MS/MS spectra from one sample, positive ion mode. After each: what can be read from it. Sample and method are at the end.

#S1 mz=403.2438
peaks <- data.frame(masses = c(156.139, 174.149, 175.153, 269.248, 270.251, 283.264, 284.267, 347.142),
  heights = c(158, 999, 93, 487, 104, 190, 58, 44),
  assignment = c("C9H18NO+", "C9H20NO2+", NA, "C17H33O2+", NA, "C18H35O2+", NA, NA))
What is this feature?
Best ion formula, uncertain: C19H35N2O7+. This ion alone may not settle the call. RT = 10.2 min

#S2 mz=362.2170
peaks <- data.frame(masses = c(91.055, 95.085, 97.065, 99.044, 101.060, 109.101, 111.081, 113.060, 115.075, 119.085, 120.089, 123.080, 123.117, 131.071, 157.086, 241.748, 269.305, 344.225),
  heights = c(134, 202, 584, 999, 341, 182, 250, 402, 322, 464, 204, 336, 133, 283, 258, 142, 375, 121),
  assignment = c("C7H7+", "C7H11+", "C6H9O+", "C5H7O2+", "C5H9O2+", "C8H13+", "C7H11O+", "C6H9O2+", "C6H11O2+", "C9H11+", NA, "C8H11O+", "C9H15+", "C6H11O3+", "C8H13O3+", NA, NA, NA))
Which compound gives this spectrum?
Best ion formula, uncertain: C17H32NO7+. RT = 10.2 min

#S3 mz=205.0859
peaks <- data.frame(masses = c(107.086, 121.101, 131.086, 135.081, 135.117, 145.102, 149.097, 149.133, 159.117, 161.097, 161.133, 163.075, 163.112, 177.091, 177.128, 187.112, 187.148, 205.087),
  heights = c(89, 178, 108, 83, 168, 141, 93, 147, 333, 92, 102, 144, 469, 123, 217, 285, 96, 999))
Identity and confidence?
Best ion formula, uncertain: C12H13O3+. This scan alone may not settle the call. RT = 10.2 min

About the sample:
Sample origin: Homo sapiens
Instrument: LTQ Orbitrap Velos
Method: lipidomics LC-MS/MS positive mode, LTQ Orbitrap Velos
Extract: chloroform/methanol lipid phase (MPLEx)
Material: hepatocarcinoma cell line cells
Treatment: mock infection (no virus)
Time: 48 h
Data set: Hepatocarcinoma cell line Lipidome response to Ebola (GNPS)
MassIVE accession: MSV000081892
